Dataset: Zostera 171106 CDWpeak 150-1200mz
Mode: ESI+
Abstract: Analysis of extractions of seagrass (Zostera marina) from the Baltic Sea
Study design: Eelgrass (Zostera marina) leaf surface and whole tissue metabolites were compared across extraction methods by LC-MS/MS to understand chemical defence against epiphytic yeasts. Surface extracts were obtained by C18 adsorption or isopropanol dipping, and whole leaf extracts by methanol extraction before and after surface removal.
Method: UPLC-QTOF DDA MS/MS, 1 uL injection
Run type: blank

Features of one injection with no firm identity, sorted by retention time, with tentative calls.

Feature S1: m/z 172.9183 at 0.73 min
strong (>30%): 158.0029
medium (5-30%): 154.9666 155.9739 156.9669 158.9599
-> Reads as inorganic or metal-containing ion. Confidence 0.80.

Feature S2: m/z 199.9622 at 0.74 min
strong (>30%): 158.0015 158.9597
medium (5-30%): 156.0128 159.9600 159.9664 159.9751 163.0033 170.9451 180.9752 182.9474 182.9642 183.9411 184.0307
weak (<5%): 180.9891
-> Reads as inorganic or metal-containing ion. Confidence 0.80.

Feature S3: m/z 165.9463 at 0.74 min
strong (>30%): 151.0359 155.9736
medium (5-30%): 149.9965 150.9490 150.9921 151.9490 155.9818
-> Reads as inorganic or metal-containing ion. A better scan would help confirm this. Confidence 0.64.

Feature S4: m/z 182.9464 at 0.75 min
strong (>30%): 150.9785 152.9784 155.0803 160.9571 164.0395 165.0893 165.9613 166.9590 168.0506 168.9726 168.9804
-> Reads as inorganic or metal-containing ion. Confidence 0.65.

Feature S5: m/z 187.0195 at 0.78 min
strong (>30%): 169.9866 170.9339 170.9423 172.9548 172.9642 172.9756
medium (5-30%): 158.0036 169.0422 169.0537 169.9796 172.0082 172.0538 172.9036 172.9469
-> Reads as inorganic or metal-containing ion. Confidence 0.65.

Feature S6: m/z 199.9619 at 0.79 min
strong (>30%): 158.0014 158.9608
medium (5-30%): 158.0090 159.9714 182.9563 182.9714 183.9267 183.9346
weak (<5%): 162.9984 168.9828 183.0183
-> Reads as inorganic or metal-containing ion. Confidence 0.80.

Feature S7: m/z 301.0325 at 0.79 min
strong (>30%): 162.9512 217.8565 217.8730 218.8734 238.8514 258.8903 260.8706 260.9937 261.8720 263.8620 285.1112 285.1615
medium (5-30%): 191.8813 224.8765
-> Reads as inorganic or metal-containing ion. Confidence 0.65.

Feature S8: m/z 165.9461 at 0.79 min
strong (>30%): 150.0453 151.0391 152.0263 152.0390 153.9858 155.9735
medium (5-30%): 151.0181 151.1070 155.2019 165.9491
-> Reads as inorganic or metal-containing ion. A better scan would help confirm this. Confidence 0.73.

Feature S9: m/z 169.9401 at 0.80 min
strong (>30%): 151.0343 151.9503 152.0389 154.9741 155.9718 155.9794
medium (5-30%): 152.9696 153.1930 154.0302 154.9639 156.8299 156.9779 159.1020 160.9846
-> Reads as inorganic or metal-containing ion. Confidence 0.65.

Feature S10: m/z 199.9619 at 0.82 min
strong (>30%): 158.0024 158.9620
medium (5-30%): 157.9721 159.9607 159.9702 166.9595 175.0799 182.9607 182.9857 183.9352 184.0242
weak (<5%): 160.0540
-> Reads as inorganic or metal-containing ion. Confidence 0.80.

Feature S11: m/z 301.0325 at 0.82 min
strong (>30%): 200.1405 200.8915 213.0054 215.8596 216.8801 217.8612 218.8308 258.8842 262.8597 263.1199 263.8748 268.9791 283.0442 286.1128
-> Reads as inorganic or metal-containing ion. Confidence 0.65.

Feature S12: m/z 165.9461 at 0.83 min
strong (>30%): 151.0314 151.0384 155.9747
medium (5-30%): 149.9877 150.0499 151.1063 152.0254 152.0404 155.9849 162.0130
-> Reads as inorganic or metal-containing ion. A better scan would help confirm this. Confidence 0.70.

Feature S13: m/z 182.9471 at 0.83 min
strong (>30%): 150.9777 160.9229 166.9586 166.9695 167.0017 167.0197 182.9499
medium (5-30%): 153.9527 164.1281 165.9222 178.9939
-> Reads as inorganic or metal-containing ion. Confidence 0.65.

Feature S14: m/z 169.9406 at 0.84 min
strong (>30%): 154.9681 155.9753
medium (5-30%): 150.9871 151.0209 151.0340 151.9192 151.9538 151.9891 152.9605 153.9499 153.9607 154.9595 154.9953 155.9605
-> Reads as inorganic or metal-containing ion. Confidence 0.65.

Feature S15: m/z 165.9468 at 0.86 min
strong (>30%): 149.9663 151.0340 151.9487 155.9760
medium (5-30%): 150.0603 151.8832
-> Reads as inorganic or metal-containing ion. A better scan would help confirm this. Confidence 0.73.

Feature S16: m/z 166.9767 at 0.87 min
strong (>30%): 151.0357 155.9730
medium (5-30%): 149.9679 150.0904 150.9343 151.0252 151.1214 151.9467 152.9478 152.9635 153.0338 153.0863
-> Reads as inorganic or metal-containing ion. A better scan would help confirm this. Confidence 0.52.

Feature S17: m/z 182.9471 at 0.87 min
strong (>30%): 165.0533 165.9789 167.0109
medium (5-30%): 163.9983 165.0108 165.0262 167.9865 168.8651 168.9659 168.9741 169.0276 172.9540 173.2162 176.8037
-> Reads as inorganic or metal-containing ion. A better scan would help confirm this. Confidence 0.73.

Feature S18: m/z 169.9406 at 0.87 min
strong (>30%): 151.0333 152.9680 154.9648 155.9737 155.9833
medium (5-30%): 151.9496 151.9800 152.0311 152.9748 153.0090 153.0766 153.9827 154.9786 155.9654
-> Reads as inorganic or metal-containing ion. Confidence 0.80.

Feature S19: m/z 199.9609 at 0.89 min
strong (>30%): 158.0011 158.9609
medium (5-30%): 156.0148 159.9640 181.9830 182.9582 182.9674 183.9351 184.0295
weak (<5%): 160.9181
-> Reads as inorganic or metal-containing ion. Confidence 0.80.

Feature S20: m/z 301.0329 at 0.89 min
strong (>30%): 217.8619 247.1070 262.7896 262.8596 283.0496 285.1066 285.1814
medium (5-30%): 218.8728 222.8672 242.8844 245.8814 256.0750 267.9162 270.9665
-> Reads as inorganic or metal-containing ion. Confidence 0.65.

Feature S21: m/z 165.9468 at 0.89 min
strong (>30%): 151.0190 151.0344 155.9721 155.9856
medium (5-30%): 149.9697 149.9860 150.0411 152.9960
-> Reads as inorganic or metal-containing ion. A better scan would help confirm this. Confidence 0.75.

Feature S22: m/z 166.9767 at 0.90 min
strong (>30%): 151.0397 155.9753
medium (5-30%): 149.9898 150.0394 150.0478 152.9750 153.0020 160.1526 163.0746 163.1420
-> Reads as inorganic or metal-containing ion. A better scan would help confirm this. Confidence 0.57.

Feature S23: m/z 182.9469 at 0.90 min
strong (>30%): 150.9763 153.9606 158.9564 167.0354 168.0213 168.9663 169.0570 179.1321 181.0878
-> Reads as inorganic or metal-containing ion. A better scan would help confirm this. Confidence 0.76.

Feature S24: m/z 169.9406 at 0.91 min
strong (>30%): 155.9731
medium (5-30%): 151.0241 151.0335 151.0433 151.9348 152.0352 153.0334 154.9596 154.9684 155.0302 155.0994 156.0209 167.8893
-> Reads as inorganic or metal-containing ion. Confidence 0.80.

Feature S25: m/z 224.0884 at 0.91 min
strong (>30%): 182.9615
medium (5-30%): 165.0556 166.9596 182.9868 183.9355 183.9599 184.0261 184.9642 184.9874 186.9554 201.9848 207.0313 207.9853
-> Reads as inorganic or metal-containing ion. A better scan would help confirm this. Confidence 0.72.

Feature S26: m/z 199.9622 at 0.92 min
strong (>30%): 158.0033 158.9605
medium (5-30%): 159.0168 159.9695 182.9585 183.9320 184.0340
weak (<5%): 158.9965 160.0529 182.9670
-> Reads as inorganic or metal-containing ion. Confidence 0.80.

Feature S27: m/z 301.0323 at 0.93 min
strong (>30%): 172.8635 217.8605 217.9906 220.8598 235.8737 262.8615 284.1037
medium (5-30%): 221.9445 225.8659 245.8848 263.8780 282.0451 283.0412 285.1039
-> Reads as inorganic or metal-containing ion. Confidence 0.65.

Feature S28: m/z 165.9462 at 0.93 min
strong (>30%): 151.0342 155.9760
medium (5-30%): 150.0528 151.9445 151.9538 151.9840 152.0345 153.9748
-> Reads as inorganic or metal-containing ion. A better scan would help confirm this. Confidence 0.78.

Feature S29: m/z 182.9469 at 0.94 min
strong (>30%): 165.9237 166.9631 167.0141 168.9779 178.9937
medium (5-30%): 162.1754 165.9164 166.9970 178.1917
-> Reads as inorganic or metal-containing ion. A better scan would help confirm this. Confidence 0.75.
